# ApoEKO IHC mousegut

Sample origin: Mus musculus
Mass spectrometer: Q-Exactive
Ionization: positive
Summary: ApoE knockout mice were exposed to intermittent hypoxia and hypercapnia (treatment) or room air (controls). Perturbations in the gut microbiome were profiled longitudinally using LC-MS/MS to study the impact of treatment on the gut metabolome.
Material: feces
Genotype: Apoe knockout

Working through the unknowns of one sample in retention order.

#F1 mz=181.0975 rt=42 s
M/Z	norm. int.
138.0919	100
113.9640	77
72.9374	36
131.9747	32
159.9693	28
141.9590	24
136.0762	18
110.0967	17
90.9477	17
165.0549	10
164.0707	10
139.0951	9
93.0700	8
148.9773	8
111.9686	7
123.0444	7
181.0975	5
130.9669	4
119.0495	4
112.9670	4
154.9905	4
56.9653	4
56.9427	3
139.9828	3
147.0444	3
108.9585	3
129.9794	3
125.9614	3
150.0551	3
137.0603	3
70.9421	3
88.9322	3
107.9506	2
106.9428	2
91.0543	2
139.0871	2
Composition C9H13N2O2+; not identified further. Some main peaks are unassigned, so the spectrum may be mixed.

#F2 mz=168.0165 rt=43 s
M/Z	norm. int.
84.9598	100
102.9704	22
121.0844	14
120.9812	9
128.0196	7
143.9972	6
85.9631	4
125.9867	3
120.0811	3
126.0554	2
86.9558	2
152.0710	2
Reads as inorganic or metal-containing ion. Confidence 0.80.

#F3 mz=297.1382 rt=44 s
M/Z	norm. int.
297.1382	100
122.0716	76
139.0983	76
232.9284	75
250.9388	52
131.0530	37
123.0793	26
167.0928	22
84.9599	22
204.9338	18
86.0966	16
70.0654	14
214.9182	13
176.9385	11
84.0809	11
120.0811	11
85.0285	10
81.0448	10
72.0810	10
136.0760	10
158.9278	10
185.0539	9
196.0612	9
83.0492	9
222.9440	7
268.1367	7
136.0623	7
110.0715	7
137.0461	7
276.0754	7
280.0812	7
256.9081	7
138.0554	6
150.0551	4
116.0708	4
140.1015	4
Low-mass fragments fit 167.0928 C7H11N4O+, 139.0983 C6H11N4+, 138.0554 C7H8NO2+, 137.0461 C5H5N4O+, 136.0760 C8H10NO+, 122.0716 C6H8N3+, 120.0811 C8H10N+, 116.0708 C5H10NO2+, 110.0715 C5H8N3+, 86.0966 C5H12N+, 85.0285 C4H5O2+, 84.0809 C5H10N+, 83.0492 C5H7O+, 81.0448 C4H5N2+, 72.0810 C4H10N+, 70.0654 C4H8N+. Commonly read as 86.0966 (leucine or isoleucine immonium), 70.0654 (proline immonium), though other structures fit. No formula scored well. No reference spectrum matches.

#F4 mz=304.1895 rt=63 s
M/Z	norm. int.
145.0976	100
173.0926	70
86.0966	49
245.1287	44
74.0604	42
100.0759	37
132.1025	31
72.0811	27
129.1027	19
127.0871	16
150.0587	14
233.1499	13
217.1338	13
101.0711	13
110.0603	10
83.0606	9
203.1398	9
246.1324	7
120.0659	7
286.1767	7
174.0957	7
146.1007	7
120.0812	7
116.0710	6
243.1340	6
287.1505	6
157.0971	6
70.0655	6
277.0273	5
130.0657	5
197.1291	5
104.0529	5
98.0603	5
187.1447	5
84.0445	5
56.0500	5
Low-mass fragments fit 132.1025 C6H14NO2+, 130.0657 C9H8N+, 129.1027 C6H13N2O+, 127.0871 C6H11N2O+, 120.0812 C8H10N+, 120.0659 C4H10NO3+, 116.0710 C5H10NO2+, 110.0603 C6H8NO+, 101.0711 C4H9N2O+, 100.0759 C5H10NO+, 98.0603 C5H8NO+, 86.0966 C5H12N+, 84.0445 C4H6NO+, 83.0606 C4H7N2+, 74.0604 C3H8NO+, 72.0811 C4H10N+, 70.0655 C4H8N+. Commonly read as 86.0966 (leucine or isoleucine immonium), though other structures fit. No formula scored well. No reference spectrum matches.

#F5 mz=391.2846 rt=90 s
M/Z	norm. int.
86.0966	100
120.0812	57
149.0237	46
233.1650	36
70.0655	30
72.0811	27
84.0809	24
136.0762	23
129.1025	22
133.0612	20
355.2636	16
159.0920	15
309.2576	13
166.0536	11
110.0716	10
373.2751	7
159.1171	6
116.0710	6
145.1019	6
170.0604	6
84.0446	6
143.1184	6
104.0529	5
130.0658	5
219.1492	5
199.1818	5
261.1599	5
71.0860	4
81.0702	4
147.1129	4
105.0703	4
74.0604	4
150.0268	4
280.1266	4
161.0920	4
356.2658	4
Losses from the precursor: 2 H2O to 355.2636. Low-mass fragments fit 159.1171 C12H15+, 159.0920 C10H11N2+, 145.1019 C11H13+, 143.1184 C7H15N2O+, 136.0762 C8H10NO+, 129.1025 C6H13N2O+, 120.0812 C8H10N+, 116.0710 C5H10NO2+, 110.0716 C5H8N3+, 86.0966 C5H12N+, 84.0809 C5H10N+, 84.0446 C4H6NO+, 72.0811 C4H10N+, 70.0655 C4H8N+. Commonly read as 159.0920 (tryptophan immonium), 136.0762 (tyrosine immonium), 120.0812 (phenylalanine immonium), though other structures fit. No formula scored well. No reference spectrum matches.

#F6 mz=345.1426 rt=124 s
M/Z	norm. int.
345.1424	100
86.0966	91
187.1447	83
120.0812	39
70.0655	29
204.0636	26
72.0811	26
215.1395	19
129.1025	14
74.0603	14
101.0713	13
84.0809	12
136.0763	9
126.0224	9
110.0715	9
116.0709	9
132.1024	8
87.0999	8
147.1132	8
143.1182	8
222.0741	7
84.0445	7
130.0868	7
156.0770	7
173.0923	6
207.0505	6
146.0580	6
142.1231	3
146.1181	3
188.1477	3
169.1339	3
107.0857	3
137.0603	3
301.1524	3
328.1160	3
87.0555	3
Best ion formula, uncertain: C16H22N2NaO5+. This ion alone may not settle the call. Confidence 0.75.
Fragment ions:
  m/z 70.0655 C4H8N+
  m/z 72.0811 C4H10N+
  m/z 74.0603 C3H8NO+
  m/z 84.0445 C4H6NO+
  m/z 84.0809 C5H10N+
  m/z 86.0966 C5H12N+
  m/z 101.0713 C4H9N2O+
  m/z 116.0709 C5H10NO2+
  m/z 120.0812 C8H10N+
  m/z 129.1025 C6H13N2O+
  m/z 130.0868 C6H12NO2+
  m/z 132.1024 C6H14NO2+
  m/z 136.0763 C8H10NO+
  m/z 143.1182 C7H15N2O+
  m/z 146.0580 C7H9NNaO+
  m/z 147.1132 C6H15N2O2+
  m/z 173.0923 C7H13N2O3+
  m/z 187.1447 C9H19N2O2+
  m/z 204.0636 C9H11NNaO3+
  m/z 215.1395 C10H19N2O3+
  m/z 222.0741 C9H13NNaO4+
  m/z 345.1424 C16H22N2NaO5+ precursor

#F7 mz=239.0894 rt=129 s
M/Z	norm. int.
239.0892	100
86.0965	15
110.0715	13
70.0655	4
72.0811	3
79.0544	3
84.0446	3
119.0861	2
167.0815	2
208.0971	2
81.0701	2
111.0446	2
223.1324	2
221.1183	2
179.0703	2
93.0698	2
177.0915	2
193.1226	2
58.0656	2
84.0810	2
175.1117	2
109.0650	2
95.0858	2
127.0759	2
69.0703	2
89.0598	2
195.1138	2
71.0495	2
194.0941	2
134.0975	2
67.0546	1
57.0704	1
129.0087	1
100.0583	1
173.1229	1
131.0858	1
Low-mass fragments fit 127.0759 C7H11O2+, 111.0446 C6H7O2+, 110.0715 C5H8N3+, 109.0650 C7H9O+, 95.0858 C7H11+, 93.0698 C7H9+, 89.0598 C4H9O2+, 86.0965 C5H12N+, 84.0810 C5H10N+, 84.0446 C4H6NO+, 81.0701 C6H9+, 79.0544 C6H7+, 72.0811 C4H10N+, 71.0495 C4H7O+, 70.0655 C4H8N+, 69.0703 C5H9+, 67.0546 C5H7+, 58.0656 C3H8N+, 57.0704 C4H9+. Commonly read as 110.0715 (histidine immonium), 86.0965 (leucine or isoleucine immonium), 84.0446 (glutamate or glutamine fragment), though other structures fit. No formula scored well. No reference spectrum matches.

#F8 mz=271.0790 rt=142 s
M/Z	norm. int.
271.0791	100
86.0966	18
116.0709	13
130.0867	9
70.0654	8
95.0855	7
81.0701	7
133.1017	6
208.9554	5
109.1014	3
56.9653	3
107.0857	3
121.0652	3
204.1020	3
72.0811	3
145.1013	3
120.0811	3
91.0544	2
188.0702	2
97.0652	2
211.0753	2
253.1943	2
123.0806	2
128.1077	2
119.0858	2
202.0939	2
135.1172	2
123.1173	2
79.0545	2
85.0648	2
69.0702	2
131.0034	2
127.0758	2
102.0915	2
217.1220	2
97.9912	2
Low-mass fragments fit 145.1013 C11H13+, 133.1017 C10H13+, 127.0758 C7H11O2+, 121.0652 C8H9O+, 120.0811 C8H10N+, 119.0858 C9H11+, 116.0709 C5H10NO2+, 107.0857 C8H11+, 97.0652 C6H9O+, 91.0544 C7H7+, 85.0648 C5H9O+, 81.0701 C6H9+, 79.0545 C6H7+, 70.0654 C4H8N+, 69.0702 C5H9+. Commonly read as 70.0654 (proline immonium), though other structures fit. No formula scored well. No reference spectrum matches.

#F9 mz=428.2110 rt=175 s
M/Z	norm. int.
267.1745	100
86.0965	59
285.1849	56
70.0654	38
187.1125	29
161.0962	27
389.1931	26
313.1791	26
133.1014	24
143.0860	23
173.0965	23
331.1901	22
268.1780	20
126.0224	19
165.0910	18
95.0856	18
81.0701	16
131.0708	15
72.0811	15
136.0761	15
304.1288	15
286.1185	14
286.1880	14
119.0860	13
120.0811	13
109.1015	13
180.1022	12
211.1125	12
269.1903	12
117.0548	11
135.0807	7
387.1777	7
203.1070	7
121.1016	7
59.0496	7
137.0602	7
Low-mass fragments fit 143.0860 C11H11+, 137.0602 C8H9O2+, 136.0761 C8H10NO+, 135.0807 C9H11O+, 133.1014 C10H13+, 131.0708 C6H11O3+, 121.1016 C9H13+, 120.0811 C8H10N+, 119.0860 C9H11+, 117.0548 C5H9O3+, 109.1015 C8H13+, 95.0856 C7H11+, 86.0965 C5H12N+, 81.0701 C6H9+, 72.0811 C4H10N+, 70.0654 C4H8N+, 59.0496 C3H7O+. Commonly read as 86.0965 (leucine or isoleucine immonium), 70.0654 (proline immonium), though other structures fit. Tentative formulas, best first: C21H34NO6S+, score 0.34. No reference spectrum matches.

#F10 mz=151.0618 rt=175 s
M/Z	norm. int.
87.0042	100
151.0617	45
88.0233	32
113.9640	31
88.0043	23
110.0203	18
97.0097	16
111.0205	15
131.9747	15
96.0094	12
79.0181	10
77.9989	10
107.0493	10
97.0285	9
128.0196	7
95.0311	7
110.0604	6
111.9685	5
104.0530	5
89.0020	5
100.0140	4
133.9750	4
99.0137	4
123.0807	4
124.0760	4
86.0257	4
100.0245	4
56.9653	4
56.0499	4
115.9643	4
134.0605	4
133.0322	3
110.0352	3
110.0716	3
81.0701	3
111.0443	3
Best ion formula, uncertain: C5H12NO2S+. What was isolated is the M+1 isotope of that ion.

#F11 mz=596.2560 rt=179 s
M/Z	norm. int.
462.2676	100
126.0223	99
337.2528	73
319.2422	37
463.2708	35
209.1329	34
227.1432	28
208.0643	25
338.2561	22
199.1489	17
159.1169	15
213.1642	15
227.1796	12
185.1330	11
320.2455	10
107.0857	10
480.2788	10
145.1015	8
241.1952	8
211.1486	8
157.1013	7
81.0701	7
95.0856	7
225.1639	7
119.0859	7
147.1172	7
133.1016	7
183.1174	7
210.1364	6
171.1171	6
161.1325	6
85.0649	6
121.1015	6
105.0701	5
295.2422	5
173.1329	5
Composition C26H46NO10S2+; not identified further. Likely class: Steroids and steroid derivatives. Confidence 0.97.
Fragment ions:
  m/z 81.0701 C6H9+
  m/z 85.0649 C5H9O+
  m/z 95.0856 C7H11+
  m/z 105.0701 C8H9+
  m/z 107.0857 C8H11+
  m/z 119.0859 C9H11+
  m/z 121.1015 C9H13+
  m/z 126.0223 C2H8NO3S+
  m/z 133.1016 C10H13+
  m/z 145.1015 C11H13+
  m/z 147.1172 C11H15+
  m/z 157.1013 C12H13+
  m/z 159.1169 C12H15+
  m/z 161.1325 C12H17+
  m/z 171.1171 C13H15+
  m/z 173.1329 C13H17+
  m/z 183.1174 C14H15+
  m/z 185.1330 C14H17+
  m/z 199.1489 C15H19+
  m/z 208.0643 C7H14NO4S+
  m/z 209.1329 C16H17+
  m/z 211.1486 C16H19+
  m/z 213.1642 C16H21+
  m/z 225.1639 C17H21+
  m/z 227.1432 C16H19O+
  m/z 227.1796 C17H23+
  m/z 241.1952 C18H25+
  m/z 295.2422 C22H31+
  m/z 319.2422 C24H31+
  m/z 337.2528 C24H33O+

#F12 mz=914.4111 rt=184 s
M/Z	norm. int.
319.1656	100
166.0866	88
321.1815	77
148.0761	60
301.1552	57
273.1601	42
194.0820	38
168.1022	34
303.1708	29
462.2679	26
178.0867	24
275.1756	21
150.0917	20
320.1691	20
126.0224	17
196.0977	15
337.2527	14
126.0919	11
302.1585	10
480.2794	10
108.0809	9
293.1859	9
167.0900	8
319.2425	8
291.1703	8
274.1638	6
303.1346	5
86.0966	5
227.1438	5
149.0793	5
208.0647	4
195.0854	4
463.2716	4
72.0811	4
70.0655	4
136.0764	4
Low-mass fragments fit 150.0917 C9H12NO+, 126.0919 C7H12NO+, 108.0809 C7H10N+, 86.0966 C5H12N+. No formula scored well. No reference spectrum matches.

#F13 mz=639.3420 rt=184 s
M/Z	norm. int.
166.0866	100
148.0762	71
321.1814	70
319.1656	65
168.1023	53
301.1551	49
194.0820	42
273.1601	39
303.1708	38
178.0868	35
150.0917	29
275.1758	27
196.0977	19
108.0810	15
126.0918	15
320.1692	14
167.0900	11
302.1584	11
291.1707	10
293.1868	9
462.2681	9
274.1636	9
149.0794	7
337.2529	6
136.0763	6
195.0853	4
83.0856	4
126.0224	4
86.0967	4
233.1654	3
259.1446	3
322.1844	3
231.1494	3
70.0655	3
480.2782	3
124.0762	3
Low-mass fragments fit 150.0917 C9H12NO+, 136.0763 C8H10NO+, 126.0918 C7H12NO+, 108.0810 C7H10N+. Tentative formulas, best first: C31H51N4O8S+, score 0.14. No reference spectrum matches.

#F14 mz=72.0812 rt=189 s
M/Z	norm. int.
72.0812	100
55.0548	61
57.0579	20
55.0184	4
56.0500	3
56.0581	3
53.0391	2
Best ion formula, uncertain: C4H10N+. Confidence 0.87.
Fragment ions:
  m/z 55.0548 C4H7+ loss of NH3
  m/z 56.0500 C3H6N+ loss of CH4
  m/z 72.0812 C4H10N+ precursor

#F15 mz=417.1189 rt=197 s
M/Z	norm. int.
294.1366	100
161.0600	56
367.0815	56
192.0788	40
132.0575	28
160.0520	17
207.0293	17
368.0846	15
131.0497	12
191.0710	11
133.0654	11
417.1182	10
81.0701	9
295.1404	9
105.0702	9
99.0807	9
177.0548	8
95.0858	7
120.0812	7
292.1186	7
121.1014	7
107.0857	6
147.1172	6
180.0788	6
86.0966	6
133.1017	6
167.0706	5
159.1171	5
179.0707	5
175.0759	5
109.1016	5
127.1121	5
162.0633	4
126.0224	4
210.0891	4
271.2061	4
Composition C21H21O9+; not identified further. Likely class: Coumarinolignans. Confidence 1.00.
Fragment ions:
  m/z 81.0701 C6H9+
  m/z 95.0858 C7H11+
  m/z 99.0807 C6H11O+
  m/z 105.0702 C8H9+
  m/z 107.0857 C8H11+
  m/z 109.1016 C8H13+
  m/z 121.1014 C9H13+
  m/z 131.0497 C9H7O+
  m/z 132.0575 C9H8O+•
  m/z 133.0654 C9H9O+
  m/z 133.1017 C10H13+
  m/z 147.1172 C11H15+
  m/z 159.1171 C12H15+
  m/z 160.0520 C10H8O2+•
  m/z 161.0600 C10H9O2+
  m/z 167.0706 C9H11O3+
  m/z 175.0759 C11H11O2+
  m/z 177.0548 C10H9O3+
  m/z 179.0707 C10H11O3+
  m/z 191.0710 C11H11O3+
  m/z 192.0788 C11H12O3+•
  m/z 207.0293 C10H7O5+
  m/z 367.0815 C20H15O7+ loss of CH6O2
  m/z 417.1182 C21H21O9+ precursor
